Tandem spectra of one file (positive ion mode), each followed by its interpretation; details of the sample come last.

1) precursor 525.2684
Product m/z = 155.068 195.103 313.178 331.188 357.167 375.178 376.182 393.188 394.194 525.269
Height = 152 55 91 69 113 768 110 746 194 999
Tentative composition C25H42NaO10+. Retention 2.4 min.
Annotated peaks: 155.068 C6H12NaO3+ | 195.103 C11H15O3+ | 313.178 C18H26NaO3+ | 331.188 C18H28NaO4+ | 375.178 C19H28NaO6+ | 393.188 C19H30NaO7+ | 525.269 precursor

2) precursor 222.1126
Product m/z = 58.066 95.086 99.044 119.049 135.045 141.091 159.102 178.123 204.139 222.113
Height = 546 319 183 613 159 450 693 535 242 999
Ion formula C12H16NO3+; adduct and structure open. Retention 2.4 min.
Annotated peaks: 58.066 C3H8N+ | 95.086 C7H11+ | 99.044 C5H7O2+ | 119.049 C8H7O+ | 135.045 C8H7O2+ | 141.091 C8H13O2+ | 178.123 C11H16NO+ | 222.113 precursor

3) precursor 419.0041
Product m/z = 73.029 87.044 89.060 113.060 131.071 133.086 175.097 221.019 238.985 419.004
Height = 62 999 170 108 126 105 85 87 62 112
Likely Sucralose, OCC1OC(OC2(CCl)OC(CCl)C(O)C2O)C(O)C(O)C1Cl or a close isomer (C12H19Cl3O8, [M+Na]+). Retention 2.4 min.
Possible structures for C12H19Cl3O8 [M+Na]+ (probability): Sucralose, OCC1OC(OC2(CCl)OC(CCl)C(O)C2O)C(O)C(O)C1Cl (22%) | OCC1(OC2OC(CCl)C(Cl)C(O)C2O)OC(CCl)C(O)C1O (10%) | OCC1OC(CCl)(OC2OC(CCl)C(Cl)C(O)C2O)C(O)C1O (8%) | OC1C(CCl)OC(OC2(CCl)OC(CCl)C(O)C2O)C(O)C1O (7%) | other (53%)
Annotated peaks: 73.029 C3H5O2+ | 87.044 C4H7O2+ | 89.060 C4H9O2+ | 113.060 C6H9O2+ | 131.071 C6H11O3+ | 133.086 C6H13O3+ | 175.097 C8H15O4+ | 221.019 C6H11ClNaO5+ | 238.985 C6H10Cl2NaO4+ | 419.004 precursor

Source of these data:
Species: Homo sapiens
MS platform: Q Exactive
Study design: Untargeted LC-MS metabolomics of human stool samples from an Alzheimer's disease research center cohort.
Material: stool
Project: U19 Stanford ADRC Samples
Tags: metabolomics, stool samples
